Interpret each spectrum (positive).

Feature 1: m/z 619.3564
Mz:315.1682, rel:100
Mz:202.0837, rel:72
Mz:540.0060, rel:61
Mz:327.1679, rel:28
Mz:477.9884, rel:24
Mz:313.1544, rel:20
Mz:316.1725, rel:18
Mz:558.0194, rel:15
Mz:325.1535, rel:13
Mz:148.0725, rel:12
Mz:393.9719, rel:12
Mz:395.2291, rel:11
Mz:475.9929, rel:10
Mz:180.1012, rel:10, ion:C10H14NO2+
Mz:413.2369, rel:10
Mz:493.1932, rel:9
Mz:617.3314, rel:9
Mz:415.9735, rel:8
Mz:203.0875, rel:8
Mz:328.1746, rel:8
Mz:511.2033, rel:6
Mz:455.9875, rel:6
Call: [M+Na]+ of C33H48N4O6; best candidate, uncertain: Stercobilinogen, CCC1C(=O)NC(Cc2[nH]c(Cc3[nH]c(CC4NC(=O)C(C)C4CC)c(C)c3CCC(=O)O)c(CCC(=O)O)c2C)C1C. Retention time: 326 s.
Ranked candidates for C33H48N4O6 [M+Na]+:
  Stercobilinogen, CCC1C(=O)NC(Cc2[nH]c(Cc3[nH]c(CC4NC(=O)C(C)C4CC)c(C)c3CCC(=O)O)c(CCC(=O)O)c2C)C1C (0.70)
  other (0.30)

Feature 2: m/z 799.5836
Mz:355.2635, rel:100, ion:C24H35O2+
Mz:356.2659, rel:19
Mz:373.2751, rel:14, ion:C24H37O3+
Mz:728.5294, rel:10
Mz:99.9898, rel:7
Mz:354.2523, rel:7
Mz:337.2556, rel:6, ion:C17H37O6+
Mz:344.2313, rel:6
Mz:325.0090, rel:5
Call: Ion formula probably C48H79O9+. This scan alone may not settle the call. Retention time: 407 s.
Ranked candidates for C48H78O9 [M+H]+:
  CC(CCC(=O)OC1CCC2(C)C(C1)CC(O)C1C2CC(O)C2(C)C(C(C)CCC(=O)O)CCC12)C1CCC2C3C(O)CC4CC(O)CCC4(C)C3CC(O)C12C (0.21)
  CC(CCC(=O)OC(=O)CCC(C)C1CCC2C3C(O)CC4CC(O)CCC4(C)C3CC(O)C12C)C1CCC2C3C(O)CC4CC(O)CCC4(C)C3CC(O)C12C (0.18)
  other (0.61)

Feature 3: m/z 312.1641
Mz:141.0689, rel:100, ion:C11H9+
Mz:169.0646, rel:78, ion:C12H9O+
Mz:131.0476, rel:25, ion:C9H7O+
Mz:227.0692, rel:17
Mz:197.0591, rel:15
Mz:170.0690, rel:14
Mz:103.0541, rel:12, ion:C8H7+
Mz:199.0761, rel:9, ion:C10H15O2S+
Mz:142.0735, rel:7
Mz:115.0534, rel:6, ion:C9H7+
Mz:138.0902, rel:6, ion:C8H12NO+
Mz:198.0638, rel:5
Mz:201.0816, rel:4
Mz:112.0727, rel:4
Mz:200.0746, rel:3
Mz:149.0238, rel:2
Mz:129.0705, rel:2
Mz:164.1083, rel:2
Mz:103.0746, rel:2
Call: Ion formula probably C16H26NO3S+. Retention time: 363 s.

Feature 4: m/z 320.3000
Mz:80.0491, rel:100, ion:C5H6N+
Mz:81.0530, rel:6
Mz:69.0697, rel:4
Mz:180.1024, rel:3
Mz:123.0426, rel:3
Mz:106.0650, rel:3
Mz:97.1005, rel:3
Mz:134.0987, rel:3
Mz:121.0845, rel:2
Call: C21H38NO+; most likely C21H38NO as [M]+. No structure assigned. Class: Pyridines and derivatives. Retention time: 318 s.
Ranked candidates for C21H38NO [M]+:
  16-pyridin-1-ium-1-ylhexadecan-1-ol, OCCCCCCCCCCCCCCCC[n+]1ccccc1 (0.16)
  other (0.84)

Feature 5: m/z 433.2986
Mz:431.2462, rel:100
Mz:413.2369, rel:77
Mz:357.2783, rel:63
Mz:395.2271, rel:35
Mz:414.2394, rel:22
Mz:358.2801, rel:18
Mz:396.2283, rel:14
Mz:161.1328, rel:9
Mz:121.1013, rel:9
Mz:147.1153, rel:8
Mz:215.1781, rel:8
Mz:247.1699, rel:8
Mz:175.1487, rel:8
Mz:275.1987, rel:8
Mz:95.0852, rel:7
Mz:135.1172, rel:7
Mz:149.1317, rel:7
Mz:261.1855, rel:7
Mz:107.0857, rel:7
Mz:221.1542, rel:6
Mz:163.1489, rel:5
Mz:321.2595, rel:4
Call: Ion formula probably C24H42NaO5+. This ion alone may not settle the call. Much of the strong signal is not assigned to this ion. Retention time: 358 s.

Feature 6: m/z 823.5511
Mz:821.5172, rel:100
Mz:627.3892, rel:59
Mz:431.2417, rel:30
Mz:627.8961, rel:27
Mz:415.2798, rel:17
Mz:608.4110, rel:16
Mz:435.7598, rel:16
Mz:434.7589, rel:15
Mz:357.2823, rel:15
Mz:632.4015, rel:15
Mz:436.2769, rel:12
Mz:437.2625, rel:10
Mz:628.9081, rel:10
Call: Ion formula probably C48H80KO8+. This ion alone may not settle the call. Retention time: 363 s.

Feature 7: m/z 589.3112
Mz:301.1547, rel:100
Mz:180.1010, rel:57, ion:C10H14NO2+
Mz:299.1390, rel:45
Mz:302.1600, rel:11
Mz:303.1738, rel:10, ion:C22H23O+
Mz:464.2150, rel:6
Mz:300.1421, rel:5
Mz:527.2361, rel:4
Mz:181.1054, rel:4
Mz:304.1725, rel:4
Mz:545.2335, rel:3
Mz:466.2220, rel:3
Mz:426.3648, rel:3
Mz:255.0876, rel:3
Mz:233.9471, rel:2
Call: C33H41N4O6+; most likely C33H40N4O6 as [M+H]+. No structure assigned. Class: Tetrapyrroles and derivatives. Retention time: 400 s.
Ranked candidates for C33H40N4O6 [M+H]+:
  C=CC1=C(C)C(Cc2[nH]c(Cc3[nH]c(CC4NC(=O)C(C)=C4C=C)c(C)c3CCC(=O)O)c(CCC(=O)O)c2C)NC1=O (0.30)
  C=CC1=C(C)C(Cc2[nH]c(Cc3[nH]c(CC4NC(=O)C(C=C)=C4C)c(C)c3CCC(=O)O)c(CCC(=O)O)c2C)NC1=O (in silico) (0.03)
  other (0.67)

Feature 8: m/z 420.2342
Mz:295.1436, rel:100
Mz:166.0857, rel:30, ion:C9H12NO2+
Mz:130.0655, rel:20, ion:C9H8N+
Mz:296.1455, rel:15
Mz:180.1031, rel:7, ion:C10H14NO2+
Mz:277.1333, rel:5, ion:C18H17N2O+
Mz:280.1194, rel:5
Mz:167.0914, rel:5
Mz:131.0683, rel:4
Mz:235.1225, rel:3
Mz:297.1461, rel:3
Mz:124.0747, rel:3
Mz:178.0857, rel:3
Mz:221.1058, rel:2
Mz:164.0688, rel:2
Call: Ion formula probably C25H30N3O3+. Retention time: 302 s.

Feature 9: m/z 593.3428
Mz:180.1018, rel:100, ion:C10H14NO2+
Mz:303.1703, rel:48
Mz:181.1049, rel:12
Mz:304.1736, rel:9
Mz:343.1652, rel:8
Mz:124.0754, rel:7, ion:C7H10NO+
Mz:344.1719, rel:7, ion:C22H22N3O+
Mz:468.2491, rel:6
Mz:470.2641, rel:3
Mz:345.1783, rel:2
Call: Ion formula probably C33H45N4O6+. This scan alone may not settle the call. Retention time: 322 s.
Ranked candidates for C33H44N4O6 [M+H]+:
  Urobilinogen, CCC1=C(C)C(Cc2[nH]c(Cc3[nH]c(CC4NC(=O)C(C)=C4CC)c(C)c3CCC(=O)O)c(CCC(=O)O)c2C)NC1=O (0.37)
  CCC1=C(C)C(Cc2[nH]c(Cc3[nH]c(CC4NC(=O)C(CC)=C4C)c(C)c3CCC(=O)O)c(CCC(=O)O)c2C)NC1=O (0.03)
  other (0.60)

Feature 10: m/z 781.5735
Mz:373.2728, rel:100, ion:C24H37O3+
Mz:391.2872, rel:77
Mz:355.2627, rel:70, ion:C24H35O2+
Mz:309.2565, rel:38, ion:C23H33+
Mz:374.2757, rel:29
Mz:356.2625, rel:17
Mz:357.2810, rel:15, ion:C24H37O2+
Mz:392.2875, rel:13
Mz:337.2460, rel:11
Mz:310.2576, rel:9
Mz:319.2404, rel:5, ion:C24H31+
Mz:145.0978, rel:5
Mz:640.4158, rel:5
Mz:735.0909, rel:5
Mz:496.2108, rel:4
Mz:594.4088, rel:4
Call: Ion formula probably C48H77O8+. This scan alone may not settle the call. Retention time: 341 s.

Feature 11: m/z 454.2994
Mz:313.2733, rel:100, ion:C19H37O3+
Mz:282.2784, rel:30, ion:C18H36NO+
Mz:155.0100, rel:19
Mz:314.2770, rel:17
Mz:71.0860, rel:8, ion:C5H11+
Mz:283.2834, rel:6
Mz:95.0846, rel:5, ion:C7H11+
Mz:239.2368, rel:5, ion:C16H31O+
Mz:173.0208, rel:4
Mz:85.1016, rel:4
Mz:98.9845, rel:3
Mz:142.0263, rel:3
Mz:109.0997, rel:3
Mz:197.1939, rel:3
Mz:423.7537, rel:2
Mz:315.2798, rel:2
Mz:111.9876, rel:2
Mz:325.1342, rel:2
Mz:158.9310, rel:2
Mz:317.2054, rel:2
Call: Likely the lipid LPE 16:0 (C21H44NO7P, [M+H]+). Retention time: 387 s.

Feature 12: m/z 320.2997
Mz:80.0490, rel:100, ion:C5H6N+
Mz:81.0525, rel:8
Mz:69.0703, rel:5, ion:C5H9+
Mz:123.0435, rel:4
Mz:83.0831, rel:3
Mz:256.2638, rel:2
Call: C21H38NO+; most likely C21H38NO as [M]+. No structure assigned. Class: Pyridines and derivatives. Retention time: 316 s.
Ranked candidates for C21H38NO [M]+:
  16-pyridin-1-ium-1-ylhexadecan-1-ol, OCCCCCCCCCCCCCCCC[n+]1ccccc1 (0.16)
  other (0.84)

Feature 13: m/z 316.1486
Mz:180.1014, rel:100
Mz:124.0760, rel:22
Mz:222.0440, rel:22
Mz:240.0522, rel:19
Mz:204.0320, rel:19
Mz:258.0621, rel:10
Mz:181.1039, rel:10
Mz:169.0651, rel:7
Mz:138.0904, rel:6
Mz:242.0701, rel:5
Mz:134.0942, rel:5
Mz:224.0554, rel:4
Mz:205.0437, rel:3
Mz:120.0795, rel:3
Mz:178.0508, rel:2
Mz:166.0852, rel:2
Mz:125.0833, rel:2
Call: Reads as calcium adduct ion (CaC13H26NO5+). Retention time: 318 s.

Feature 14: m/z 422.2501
Mz:130.0648, rel:100, ion:C9H8N+
Mz:168.1006, rel:50, ion:C9H14NO2+
Mz:108.0797, rel:17, ion:C7H10N+
Mz:180.0993, rel:17, ion:C10H14NO2+
Mz:150.0892, rel:11, ion:C9H12NO+
Mz:131.0684, rel:10
Mz:169.1063, rel:9
Mz:295.1435, rel:9
Mz:253.1910, rel:7
Mz:420.3098, rel:6
Mz:133.1021, rel:6, ion:C10H13+
Mz:166.0853, rel:6, ion:C9H12NO2+
Mz:161.1292, rel:5, ion:C7H17N2O2+
Mz:148.1229, rel:5
Call: C25H32N3O3+; most likely C25H31N3O3 as [M+H]+. No structure assigned. Retention time: 309 s.

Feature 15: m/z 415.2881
Mz:357.2785, rel:100
Mz:413.2402, rel:98
Mz:413.2617, rel:96
Mz:395.2242, rel:48
Mz:147.1165, rel:45, ion:C11H15+
Mz:358.2801, rel:41
Mz:161.1328, rel:37, ion:C12H17+
Mz:149.1309, rel:32
Mz:396.2307, rel:31
Mz:261.1862, rel:31, ion:C17H25O2+
Mz:107.0851, rel:29, ion:C8H11+
Mz:135.1154, rel:28
Mz:175.1486, rel:28, ion:C13H19+
Mz:247.1709, rel:25, ion:C16H23O2+
Mz:81.0707, rel:24, ion:C6H9+
Mz:95.0850, rel:23, ion:C7H11+
Mz:275.2039, rel:22
Mz:105.0701, rel:21, ion:C8H9+
Mz:215.1825, rel:21
Mz:109.1006, rel:21, ion:C8H13+
Mz:221.1551, rel:16
Mz:119.0859, rel:16, ion:C9H11+
Call: [M+Na]+ of C24H40O4; probably Deoxycholic acid, CC(CCC(=O)O)C1CCC2C3CCC4CC(O)CCC4(C)C3CC(O)C12C or a near isomer. Class: Steroids and steroid derivatives. This scan alone may not settle the call. Retention time: 360 s.
Ranked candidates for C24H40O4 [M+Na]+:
  Deoxycholic acid, CC(CCC(=O)O)C1CCC2C3CCC4CC(O)CCC4(C)C3CC(O)C12C (0.37)
  CC(CCC(=O)O)C1CCC2C3CCC4CC(O)CCC4(C)C3C(O)CC12C (0.05)
  ChenoDeoxyCholic acid, CC(CCC(=O)O)C1CCC2C3C(O)CC4CC(O)CCC4(C)C3CCC12C (0.04)
  CC(CCC(=O)O)C1CC(O)C2C3CCC4CC(O)CCC4(C)C3CCC12C (0.03)
  other (0.51)

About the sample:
Organism or sample type: Homo sapiens
Instrument: maXis
Study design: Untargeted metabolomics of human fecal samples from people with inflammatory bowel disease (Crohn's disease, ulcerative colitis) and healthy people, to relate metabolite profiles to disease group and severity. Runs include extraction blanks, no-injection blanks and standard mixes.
Preparation in this study: Fecal extracts analysed by C18 reversed-phase UHPLC coupled to a high-resolution Q-Exactive mass spectrometer.
Material: feces
Clinical group: healthy
Title: IBD Severity Part 2 Human Samples
